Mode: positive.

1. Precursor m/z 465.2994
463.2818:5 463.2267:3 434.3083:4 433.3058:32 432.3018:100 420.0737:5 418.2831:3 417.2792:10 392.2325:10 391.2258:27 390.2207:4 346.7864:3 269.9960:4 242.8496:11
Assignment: Ranked ion formulas (unconfirmed): C23H46O7P+ (score 0.44, explains 53%). Elutes at 557 s.

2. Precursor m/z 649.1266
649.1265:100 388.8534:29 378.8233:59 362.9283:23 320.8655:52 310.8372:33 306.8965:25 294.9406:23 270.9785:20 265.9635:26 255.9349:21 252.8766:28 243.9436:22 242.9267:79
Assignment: Reads as inorganic or metal-containing ion. Confidence 0.80. Elutes at 579 s.

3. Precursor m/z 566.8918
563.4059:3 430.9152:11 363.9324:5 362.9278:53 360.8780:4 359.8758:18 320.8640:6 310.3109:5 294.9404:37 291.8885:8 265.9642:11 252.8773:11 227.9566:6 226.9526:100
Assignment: Reads as inorganic or metal-containing ion. Confidence 0.65. Elutes at 611 s.

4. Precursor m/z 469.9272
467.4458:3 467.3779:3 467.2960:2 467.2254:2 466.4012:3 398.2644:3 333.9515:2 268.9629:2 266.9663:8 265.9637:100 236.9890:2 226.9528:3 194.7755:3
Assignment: Reads as inorganic or metal-containing ion. Confidence 0.80. Elutes at 650 s.

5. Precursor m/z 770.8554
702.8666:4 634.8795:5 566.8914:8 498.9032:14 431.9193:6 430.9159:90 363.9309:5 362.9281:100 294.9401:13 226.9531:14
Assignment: Reads as salt cluster ion (C11H7O18F6Na10+). Confidence 0.90. Elutes at 670 s.

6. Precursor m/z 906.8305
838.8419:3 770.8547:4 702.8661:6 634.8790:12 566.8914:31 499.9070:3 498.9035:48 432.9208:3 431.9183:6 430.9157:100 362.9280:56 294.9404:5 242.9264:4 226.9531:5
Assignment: Reads as salt cluster ion (C13H13O26Na14+). Confidence 0.64. Elutes at 674 s.

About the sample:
Organism: Streptomyces sp. S29
MS platform: Bruker maXis II
Preparation in this study: Sec-butanol extracts of ISP2 cultures, desferrioxamine-rich fractions, LC-MS on a Bruker maXis II.
Treatment: monoculture (no partner)
Medium: ISP2
Project: Lupine rhizosphere culture collection - Streptomyces sp. S29 coculture dataset
Accession: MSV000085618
